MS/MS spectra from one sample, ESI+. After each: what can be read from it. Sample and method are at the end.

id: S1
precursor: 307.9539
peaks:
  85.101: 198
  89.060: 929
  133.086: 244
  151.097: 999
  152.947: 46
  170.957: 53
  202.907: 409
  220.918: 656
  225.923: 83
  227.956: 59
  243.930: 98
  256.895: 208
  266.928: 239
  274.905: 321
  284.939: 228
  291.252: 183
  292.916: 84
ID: Reads as inorganic or metal-containing ion.

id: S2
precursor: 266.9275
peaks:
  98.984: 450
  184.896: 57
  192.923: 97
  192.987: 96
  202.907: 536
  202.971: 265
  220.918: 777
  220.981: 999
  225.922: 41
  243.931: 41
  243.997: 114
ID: Reads as inorganic or metal-containing ion.

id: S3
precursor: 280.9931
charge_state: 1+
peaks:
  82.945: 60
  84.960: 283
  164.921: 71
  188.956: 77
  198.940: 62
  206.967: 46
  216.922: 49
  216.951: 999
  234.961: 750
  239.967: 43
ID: Reads as inorganic or metal-containing ion.

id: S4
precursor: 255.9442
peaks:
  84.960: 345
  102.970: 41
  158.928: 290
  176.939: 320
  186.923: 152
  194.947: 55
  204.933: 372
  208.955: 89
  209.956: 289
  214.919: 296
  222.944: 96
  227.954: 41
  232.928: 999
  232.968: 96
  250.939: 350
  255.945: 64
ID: Reads as inorganic or metal-containing ion.

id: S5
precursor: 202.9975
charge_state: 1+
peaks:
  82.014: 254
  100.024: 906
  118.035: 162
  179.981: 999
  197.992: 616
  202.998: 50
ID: Reads as magnesium adduct ion (MgC4H7N2O4S+).

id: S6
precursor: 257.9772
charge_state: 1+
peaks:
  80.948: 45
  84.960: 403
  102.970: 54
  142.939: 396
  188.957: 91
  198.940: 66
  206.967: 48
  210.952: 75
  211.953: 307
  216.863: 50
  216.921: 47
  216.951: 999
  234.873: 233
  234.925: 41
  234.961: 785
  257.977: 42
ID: Reads as inorganic or metal-containing ion.

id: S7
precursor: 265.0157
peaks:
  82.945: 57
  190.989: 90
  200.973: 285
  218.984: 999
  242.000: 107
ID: Reads as metal adduct ion.

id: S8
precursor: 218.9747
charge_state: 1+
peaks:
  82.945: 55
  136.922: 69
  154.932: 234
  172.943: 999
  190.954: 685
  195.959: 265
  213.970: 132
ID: Reads as inorganic or metal-containing ion.

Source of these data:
MS platform: Q Exactive
Preparation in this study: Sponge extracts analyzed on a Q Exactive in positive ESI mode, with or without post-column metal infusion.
Method: positive mode, V/Ca/Mg infusion
Material: sponge extract
Study: 06102022 QE pos-mode
MassIVE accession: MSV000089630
